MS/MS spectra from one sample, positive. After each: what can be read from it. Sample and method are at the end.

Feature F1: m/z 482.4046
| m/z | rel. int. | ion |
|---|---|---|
| 447.3457 | 3 |  |
| 441.2002 | 2 |  |
| 418.1879 | 8 |  |
| 375.1429 | 3 |  |
| 311.1268 | 2 |  |
| 284.1795 | 3 |  |
| 283.1747 | 43 | C12H27O7+ |
| 243.0536 | 2 |  |
| 195.1232 | 3 |  |
| 177.1120 | 16 |  |
| 137.1325 | 6 | C10H17+ |
| 133.0858 | 60 |  |
| 116.9719 | 8 |  |
| 99.0800 | 2 |  |
| 95.0854 | 2 |  |
| 89.0597 | 100 |  |
| 85.1012 | 9 | C6H13+ |
| 81.0699 | 16 | C6H9+ |
| 80.9481 | 3 |  |
| 73.0287 | 8 | C3H5O2+ |
| 71.0858 | 11 | C5H11+ |
| 57.0704 | 10 | C4H9+ |
Assignment: Ion C25H56NO7+, likely [M+NH4]+ of C25H52O7; structure open. Estimated probability 0.81. Elutes at 5.1 min.
Possible structures for C25H52O7 [M+NH4]+ (probability): CCCCCCCCCCCCCOCCOCCOCCOCCOCCOCCO: 0.13 | CCCCCCCCCCCC(C)OCCOCCOCCOCCOCCOCCO (in silico): 0.07 | not listed: 0.80

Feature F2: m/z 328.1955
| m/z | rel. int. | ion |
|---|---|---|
| 311.1688 | 5 | C13H27O8+ |
| 284.1779 | 1 |  |
| 283.2039 | 1 |  |
| 283.1744 | 30 | C12H27O7+ |
| 239.1486 | 1 |  |
| 205.1063 | 1 |  |
| 195.1227 | 3 |  |
| 177.1120 | 14 | C8H17O4+ from *CCOCCOCCOCCO |
| 134.0896 | 4 |  |
| 133.0858 | 61 | C6H13O3+ from *CCOCCOCCO |
| 107.0699 | 2 |  |
| 90.0630 | 5 |  |
| 89.0597 | 100 | C4H9O2+ from *CCOCCO |
| 87.0443 | 1 |  |
| 82.9450 | 5 |  |
| 80.9480 | 11 |  |
| 73.0286 | 43 | C3H5O2+ |
Assignment: Likely O=COCCOCCOCCOCCOCCOCCO (C13H26O8, [M+NH4]+). Likely class: Carboxylic acids and derivatives. Estimated probability 0.75. Elutes at 5.1 min.
Possible structures for C13H26O8 [M+NH4]+ (probability): O=COCCOCCOCCOCCOCCOCCO: 0.75 | not listed: 0.25

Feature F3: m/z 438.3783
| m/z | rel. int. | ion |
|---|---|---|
| 416.2430 | 4 |  |
| 416.1878 | 81 |  |
| 415.1896 | 16 |  |
| 398.1788 | 9 |  |
| 393.3204 | 3 |  |
| 309.1288 | 6 |  |
| 307.1150 | 5 |  |
| 281.1021 | 3 |  |
| 239.1486 | 70 | C10H23O6+ |
| 177.1116 | 9 |  |
| 151.0966 | 3 |  |
| 133.0859 | 69 |  |
| 99.1176 | 3 |  |
| 95.0852 | 3 |  |
| 89.0597 | 100 |  |
| 87.0442 | 4 |  |
| 85.1014 | 5 | C6H13+ |
| 82.9449 | 3 |  |
| 80.9479 | 17 |  |
| 73.0287 | 12 | C3H5O2+ |
| 71.0860 | 15 | C5H11+ |
| 57.0703 | 17 | C4H9+ |
Assignment: Ion C23H52NO6+, likely [M+NH4]+ of C23H48O6; structure open. Likely class: Organooxygen compounds. Estimated probability 0.75. Elutes at 5.1 min.
Possible structures for C23H48O6 [M+NH4]+ (probability): 2-[2-[2-[2-(2-tridecoxyethoxy)ethoxy]ethoxy]ethoxy]ethanol, CCCCCCCCCCCCCOCCOCCOCCOCCOCCO: 0.38 | CCCCCCCCC(CCCC)OCCOCCOCCOCCOCCO: 0.04 | CCCCCCCC(CCCCC)OCCOCCOCCOCCOCCO: 0.03 | not listed: 0.55

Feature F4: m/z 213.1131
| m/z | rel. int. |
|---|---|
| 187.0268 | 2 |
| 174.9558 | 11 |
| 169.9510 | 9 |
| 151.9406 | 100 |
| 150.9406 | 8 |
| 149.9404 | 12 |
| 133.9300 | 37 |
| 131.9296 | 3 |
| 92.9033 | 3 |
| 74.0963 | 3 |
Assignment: Reads as inorganic or metal-containing ion. Estimated probability 0.80. Elutes at 5.3 min.

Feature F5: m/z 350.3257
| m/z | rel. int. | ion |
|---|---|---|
| 316.2343 | 8 |  |
| 315.2315 | 60 |  |
| 273.2215 | 14 |  |
| 255.2101 | 38 |  |
| 179.0912 | 12 |  |
| 173.1332 | 8 |  |
| 151.0965 | 100 | C6H15O4+ |
| 147.1166 | 9 | C11H15+ |
| 135.1167 | 10 | C10H15+ |
| 133.0859 | 18 |  |
| 123.1168 | 43 | C9H15+ |
| 109.1011 | 27 | C8H13+ |
| 107.0704 | 5 | C4H11O3+ |
| 95.0854 | 8 | C7H11+ |
| 89.0597 | 85 |  |
| 87.0442 | 15 | C4H7O2+ |
| 85.1012 | 19 | C6H13+ |
| 81.0702 | 10 | C6H9+ |
| 80.9480 | 10 |  |
| 73.0286 | 91 | C3H5O2+ |
| 71.0857 | 19 | C5H11+ |
| 57.0704 | 25 | C4H9+ |
Assignment: Tentatively 2-[2-(2-tridecoxyethoxy)ethoxy]ethanol, CCCCCCCCCCCCCOCCOCCOCCO or a related isomer (C19H40O4, [M+NH4]+). Estimated probability 0.57. Elutes at 5.2 min.
Possible structures for C19H40O4 [M+NH4]+ (probability): 2-[2-(2-tridecoxyethoxy)ethoxy]ethanol, CCCCCCCCCCCCCOCCOCCOCCO: 0.57 | 2-[2-[2-(11-methyldodecoxy)ethoxy]ethoxy]ethanol, CC(C)CCCCCCCCCCOCCOCCOCCO: 0.03 | not listed: 0.40

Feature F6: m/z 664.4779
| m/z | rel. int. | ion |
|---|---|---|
| 301.2155 | 44 | C20H29O2+ |
| 279.2313 | 27 | C18H31O2+ |
| 277.2160 | 20 | C18H29O2+ |
| 276.1712 | 42 | C17H24O3+• |
| 255.2106 | 20 | C19H27+ |
| 173.1317 | 27 | C13H17+ |
| 159.1170 | 25 | C12H15+ |
| 147.1171 | 32 | C11H15+ |
| 135.1169 | 27 | C10H15+ |
| 133.1011 | 35 | C10H13+ |
| 123.1167 | 36 | C9H15+ |
| 121.1011 | 24 | C9H13+ |
| 109.1011 | 41 | C8H13+ |
| 107.0854 | 24 | C8H11+ |
| 105.0698 | 22 | C8H9+ |
| 95.0855 | 67 | C7H11+ |
| 93.0698 | 45 | C7H9+ |
| 81.0700 | 100 | C6H9+ |
| 79.0543 | 23 | C6H7+ |
| 69.0701 | 22 | C5H9+ |
| 67.0545 | 61 | C5H7+ |
| 59.0496 | 20 | C3H7O+ |
Assignment: Ion formula probably C38H66NO8+. Estimated probability 0.57. Elutes at 5.4 min.

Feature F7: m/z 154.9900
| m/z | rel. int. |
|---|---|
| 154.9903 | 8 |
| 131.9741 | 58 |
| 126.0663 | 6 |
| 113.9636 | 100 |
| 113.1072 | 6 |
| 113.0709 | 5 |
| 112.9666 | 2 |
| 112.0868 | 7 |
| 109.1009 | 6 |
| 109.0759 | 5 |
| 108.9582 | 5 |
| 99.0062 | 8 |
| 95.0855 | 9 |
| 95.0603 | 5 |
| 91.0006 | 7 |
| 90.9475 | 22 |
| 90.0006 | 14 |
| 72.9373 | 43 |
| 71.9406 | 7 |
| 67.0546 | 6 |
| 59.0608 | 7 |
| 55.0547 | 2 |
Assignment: Reads as iron adduct ion (FeC4H7N2O+). Estimated probability 0.94. Elutes at 5.1 min.

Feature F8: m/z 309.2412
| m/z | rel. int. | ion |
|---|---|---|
| 292.1670 | 23 |  |
| 277.2155 | 74 | C18H29O2+ |
| 179.1429 | 100 | C12H19O+ |
| 161.1323 | 23 | C12H17+ |
| 151.1116 | 31 | C10H15O+ |
| 149.1325 | 17 | C11H17+ |
| 147.1165 | 17 | C11H15+ |
| 135.1165 | 37 | C10H15+ |
| 133.1011 | 17 | C10H13+ |
| 121.1010 | 30 | C9H13+ |
| 109.1012 | 19 | C8H13+ |
| 107.0854 | 39 | C8H11+ |
| 99.0804 | 41 | C6H11O+ |
| 95.0854 | 35 | C7H11+ |
| 93.0698 | 47 | C7H9+ |
| 82.9449 | 24 |  |
| 81.0699 | 41 | C6H9+ |
| 80.9479 | 80 |  |
| 79.0544 | 31 | C6H7+ |
| 71.0857 | 59 | C5H11+ |
| 69.0702 | 18 | C5H9+ |
| 67.0544 | 23 | C5H7+ |
Assignment: Tentatively the lipid FA 18:3;O methyl ester (C19H32O3, [M+H]+). Estimated probability 0.63. Elutes at 5.1 min.

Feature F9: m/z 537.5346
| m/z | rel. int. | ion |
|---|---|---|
| 537.5342 | 4 | precursor |
| 300.3072 | 2 |  |
| 299.3050 | 24 | C18H39N2O+ |
| 283.2823 | 8 |  |
| 282.2782 | 100 | C18H36NO+ |
| 281.2945 | 30 | C18H37N2+ |
| 254.2478 | 1 |  |
Assignment: Tentatively N-[2-(hexadecanoylamino)ethyl]hexadecanamide, CCCCCCCCCCCCCCCC(=O)NCCNC(=O)CCCCCCCCCCCCCCC or a related isomer (C34H68N2O2, [M+H]+). Likely class: Fatty Acyls. Estimated probability 0.68. Elutes at 5.1 min.
Possible structures for C34H68N2O2 [M+H]+ (probability): N-[2-(hexadecanoylamino)ethyl]hexadecanamide, CCCCCCCCCCCCCCCC(=O)NCCNC(=O)CCCCCCCCCCCCCCC: 0.68 | not listed: 0.32

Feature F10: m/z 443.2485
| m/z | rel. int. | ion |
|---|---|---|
| 266.8439 | 2 |  |
| 205.1075 | 3 |  |
| 193.2123 | 2 |  |
| 189.1124 | 12 | C9H17O4+ |
| 182.9798 | 2 |  |
| 177.1124 | 10 | C8H17O4+ |
| 147.1167 | 2 |  |
| 145.1775 | 2 |  |
| 133.0858 | 46 | C6H13O3+ |
| 125.0965 | 10 | C8H13O+ |
| 121.1015 | 2 |  |
| 109.1020 | 2 |  |
| 97.1013 | 4 |  |
| 89.0597 | 86 | C4H9O2+ |
| 87.0442 | 7 | C4H7O2+ |
| 82.9451 | 2 |  |
| 81.0703 | 3 |  |
| 80.9482 | 14 |  |
| 73.0286 | 100 | C3H5O2+ |
| 67.0548 | 2 |  |
| 57.0705 | 1 |  |
Assignment: Ion C19H39O11+, likely [M+H]+ of C19H38O11; structure open. Estimated probability 0.75. Elutes at 5.1 min.
Possible structures for C19H38O11 [M+H]+ (probability): O=COCCOCCOCCOCCOCCOCCOCCOCCOCCO (in silico): 0.17 | O=C(O)CCOCCOCCOCCOCCOCCOCCOCCOCCO: 0.05 | not listed: 0.78

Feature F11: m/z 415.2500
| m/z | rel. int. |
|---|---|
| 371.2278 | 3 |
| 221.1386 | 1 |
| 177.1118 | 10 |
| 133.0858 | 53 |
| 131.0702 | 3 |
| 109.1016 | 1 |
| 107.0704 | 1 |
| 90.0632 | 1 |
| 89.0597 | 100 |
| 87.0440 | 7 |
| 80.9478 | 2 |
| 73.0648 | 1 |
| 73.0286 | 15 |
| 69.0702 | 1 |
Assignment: Ranked ion formulas (unconfirmed): C22H39O5S+ (90% of fragment height). Top candidate: [M+H]+ of C22H38O5S. Under C22H39O5S+: assigned ions: 87.0440 C4H7O2+, 73.0286 C3H5O2+. Elutes at 5.3 min.

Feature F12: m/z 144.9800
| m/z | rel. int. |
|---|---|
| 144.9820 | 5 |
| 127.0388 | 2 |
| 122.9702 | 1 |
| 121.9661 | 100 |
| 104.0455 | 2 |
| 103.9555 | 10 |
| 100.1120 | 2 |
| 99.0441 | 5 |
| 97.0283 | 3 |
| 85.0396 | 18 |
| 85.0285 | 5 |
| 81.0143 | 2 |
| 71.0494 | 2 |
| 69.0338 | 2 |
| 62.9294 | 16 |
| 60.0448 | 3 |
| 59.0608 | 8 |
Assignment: Reads as inorganic or metal-containing ion. This scan alone may not settle the call. Estimated probability 0.78. Elutes at 5.2 min.

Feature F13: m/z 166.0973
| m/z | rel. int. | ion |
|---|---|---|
| 166.0973 | 39 | precursor |
| 150.0663 | 2 |  |
| 149.0715 | 3 |  |
| 148.0867 | 10 | C8H10N3+ |
| 143.9967 | 2 |  |
| 142.9668 | 3 |  |
| 131.0702 | 2 |  |
| 125.9861 | 2 |  |
| 125.0904 | 3 |  |
| 125.0820 | 9 |  |
| 125.0708 | 10 | C6H9N2O+ |
| 124.0868 | 100 | C6H10N3+ |
| 123.0910 | 1 |  |
| 120.9804 | 3 |  |
| 115.9640 | 2 |  |
| 107.0603 | 6 | C6H7N2+ |
| 102.9701 | 10 |  |
| 87.0440 | 6 |  |
| 84.9597 | 43 |  |
| 84.0445 | 4 |  |
| 83.0604 | 8 | C4H7N2+ |
| 59.0608 | 3 |  |
Assignment: Ion formula probably C8H12N3O+. Estimated probability 0.68. Elutes at 5.1 min.
Possible structures for C8H11N3O [M+H]+ (probability): N-(4,6-dimethylpyrimidin-2-yl)acetamide, CC(=O)Nc1nc(C)cc(C)n1: 0.04 | 1-(4,6-dimethyl-1,3,5-triazin-2-yl)propan-2-one, CC(=O)Cc1nc(C)nc(C)n1: 0.03 | N-(2,6-dimethylpyrimidin-4-yl)acetamide, CC(=O)Nc1cc(C)nc(C)n1 (in silico): 0.03 | not listed: 0.90

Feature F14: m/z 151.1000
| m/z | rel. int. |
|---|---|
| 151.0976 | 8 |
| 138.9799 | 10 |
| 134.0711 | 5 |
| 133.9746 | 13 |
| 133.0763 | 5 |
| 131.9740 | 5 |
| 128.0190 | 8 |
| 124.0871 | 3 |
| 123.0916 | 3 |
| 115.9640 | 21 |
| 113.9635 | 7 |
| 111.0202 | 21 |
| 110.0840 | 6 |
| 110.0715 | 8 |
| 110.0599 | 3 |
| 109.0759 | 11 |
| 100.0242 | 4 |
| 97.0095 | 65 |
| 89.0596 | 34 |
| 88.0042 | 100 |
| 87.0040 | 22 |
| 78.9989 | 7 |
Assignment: Low-mass fragments fit 110.0715 C5H8N3+. Elutes at 5.5 min.

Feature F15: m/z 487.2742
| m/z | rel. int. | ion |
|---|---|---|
| 351.2141 | 4 |  |
| 324.7128 | 2 |  |
| 209.9650 | 2 |  |
| 205.1077 | 2 |  |
| 177.1121 | 4 | C8H17O4+ |
| 133.0857 | 39 | C6H13O3+ |
| 131.0707 | 2 |  |
| 117.0545 | 3 |  |
| 115.9901 | 2 |  |
| 89.0597 | 71 | C4H9O2+ |
| 87.0442 | 3 |  |
| 82.9450 | 2 |  |
| 80.9481 | 13 |  |
| 73.0286 | 100 | C3H5O2+ |
| 57.0704 | 2 |  |
Assignment: Ion formula probably C21H43O12+. Estimated probability 0.54. Elutes at 5.4 min.
Possible structures for C21H42O12 [M+H]+ (probability): O=COCCOCCOCCOCCOCCOCCOCCOCCOCCOCCO (in silico): 0.14 | not listed: 0.86

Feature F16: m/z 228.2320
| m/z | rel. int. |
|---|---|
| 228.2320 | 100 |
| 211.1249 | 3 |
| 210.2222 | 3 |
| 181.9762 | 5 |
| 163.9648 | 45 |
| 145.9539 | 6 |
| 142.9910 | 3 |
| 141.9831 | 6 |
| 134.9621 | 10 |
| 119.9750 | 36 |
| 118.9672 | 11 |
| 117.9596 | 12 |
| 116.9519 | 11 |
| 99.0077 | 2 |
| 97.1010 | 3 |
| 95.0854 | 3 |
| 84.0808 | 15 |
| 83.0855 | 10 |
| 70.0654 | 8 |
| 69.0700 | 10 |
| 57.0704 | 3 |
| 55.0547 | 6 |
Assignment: Ion formula probably C14H30NO+. This scan alone may not settle the call. Elutes at 5.3 min.

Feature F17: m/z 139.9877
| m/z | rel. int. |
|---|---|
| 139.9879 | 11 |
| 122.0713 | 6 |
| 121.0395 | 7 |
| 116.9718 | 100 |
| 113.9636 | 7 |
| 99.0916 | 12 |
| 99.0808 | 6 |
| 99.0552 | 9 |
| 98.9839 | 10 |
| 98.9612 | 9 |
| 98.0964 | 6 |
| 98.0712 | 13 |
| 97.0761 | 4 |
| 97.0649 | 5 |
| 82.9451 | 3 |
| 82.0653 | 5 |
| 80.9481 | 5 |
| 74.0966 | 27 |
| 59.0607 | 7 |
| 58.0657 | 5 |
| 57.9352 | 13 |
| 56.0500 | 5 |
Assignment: Reads as nickel adduct ion (NiC4H6N2+). Estimated probability 0.60. Elutes at 5.4 min.

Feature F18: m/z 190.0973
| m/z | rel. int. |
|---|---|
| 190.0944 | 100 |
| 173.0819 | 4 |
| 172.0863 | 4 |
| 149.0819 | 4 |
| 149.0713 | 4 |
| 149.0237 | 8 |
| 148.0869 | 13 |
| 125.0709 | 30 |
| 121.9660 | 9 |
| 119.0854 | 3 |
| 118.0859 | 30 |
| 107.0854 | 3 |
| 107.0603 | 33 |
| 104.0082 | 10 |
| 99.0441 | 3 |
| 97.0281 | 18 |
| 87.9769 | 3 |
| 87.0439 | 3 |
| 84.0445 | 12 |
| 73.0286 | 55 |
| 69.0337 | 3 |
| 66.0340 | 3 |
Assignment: Precursor loses C2H2O to 148.0869. Low-mass fragments fit 172.0863 C10H10N3+, 149.0819 C7H9N4+, 148.0869 C8H10N3+, 119.0854 C9H11+, 107.0854 C8H11+, 107.0603 C6H7N2+, 84.0445 C4H6NO+, 69.0337 C4H5O+, 66.0340 C4H4N+. Commonly read as 84.0445 (glutamate or glutamine fragment), though other structures fit. Elutes at 5.4 min.

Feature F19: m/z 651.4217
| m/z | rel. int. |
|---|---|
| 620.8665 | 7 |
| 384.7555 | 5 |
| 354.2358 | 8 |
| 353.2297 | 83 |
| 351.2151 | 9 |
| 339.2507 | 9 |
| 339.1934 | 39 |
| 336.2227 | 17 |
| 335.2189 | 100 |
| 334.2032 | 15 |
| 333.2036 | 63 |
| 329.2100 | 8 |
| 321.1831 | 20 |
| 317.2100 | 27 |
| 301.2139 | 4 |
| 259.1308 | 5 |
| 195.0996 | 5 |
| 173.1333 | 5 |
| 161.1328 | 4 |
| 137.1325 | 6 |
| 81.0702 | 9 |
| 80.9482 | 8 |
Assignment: Low-mass fragments fit 137.1325 C10H17+, 81.0702 C6H9+. Elutes at 5.1 min.

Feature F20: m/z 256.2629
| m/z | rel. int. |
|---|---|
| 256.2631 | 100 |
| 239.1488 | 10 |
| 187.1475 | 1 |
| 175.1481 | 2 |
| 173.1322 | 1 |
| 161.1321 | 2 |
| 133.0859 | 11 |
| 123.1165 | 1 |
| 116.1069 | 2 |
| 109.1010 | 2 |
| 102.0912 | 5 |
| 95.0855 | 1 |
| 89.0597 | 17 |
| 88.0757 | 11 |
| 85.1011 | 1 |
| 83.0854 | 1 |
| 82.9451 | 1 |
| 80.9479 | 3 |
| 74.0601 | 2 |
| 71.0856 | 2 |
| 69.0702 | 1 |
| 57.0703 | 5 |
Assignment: Composition C16H34NO+; not identified further. Elutes at 5.3 min.

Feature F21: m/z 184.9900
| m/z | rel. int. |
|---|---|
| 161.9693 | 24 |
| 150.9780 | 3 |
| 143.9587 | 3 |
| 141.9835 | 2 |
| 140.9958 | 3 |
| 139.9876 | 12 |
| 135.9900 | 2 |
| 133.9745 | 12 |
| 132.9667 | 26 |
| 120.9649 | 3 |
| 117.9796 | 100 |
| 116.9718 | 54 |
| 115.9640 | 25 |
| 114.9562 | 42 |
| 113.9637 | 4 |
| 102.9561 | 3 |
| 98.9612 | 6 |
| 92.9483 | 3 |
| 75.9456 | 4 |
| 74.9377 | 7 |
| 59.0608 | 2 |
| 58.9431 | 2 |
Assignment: Reads as inorganic or metal-containing ion. Estimated probability 0.80. Elutes at 5.3 min.

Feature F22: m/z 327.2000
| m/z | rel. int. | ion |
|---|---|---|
| 327.2008 | 3 | precursor |
| 303.9205 | 1 |  |
| 283.1746 | 14 | C12H27O7+ |
| 239.1488 | 3 |  |
| 195.1223 | 1 |  |
| 177.1121 | 12 | C8H17O4+ from *CCOCCOCCOCCO |
| 134.0893 | 1 |  |
| 133.0858 | 56 | C6H13O3+ from *CCOCCOCCO |
| 107.0703 | 1 |  |
| 89.0597 | 100 | C4H9O2+ from *CCOCCO |
| 87.0441 | 8 | C4H7O2+ |
| 82.9451 | 2 |  |
| 80.9479 | 12 |  |
| 73.0286 | 22 | C3H5O2+ |
| 69.0702 | 1 |  |
Assignment: Likely heptaethylene glycol, OCCOCCOCCOCCOCCOCCOCCO (C14H30O8, [M+H]+). Estimated probability 0.74. Elutes at 5.2 min.
Possible structures for C14H30O8 [M+H]+ (probability): heptaethylene glycol, OCCOCCOCCOCCOCCOCCOCCO: 0.74 | not listed: 0.26

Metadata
Source given for the study: environmental samples
Acquired on: Q Exactive
Preparation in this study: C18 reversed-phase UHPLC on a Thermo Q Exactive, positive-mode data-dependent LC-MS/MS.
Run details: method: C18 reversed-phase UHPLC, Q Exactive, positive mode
Study: EMP 500 Metabolomics
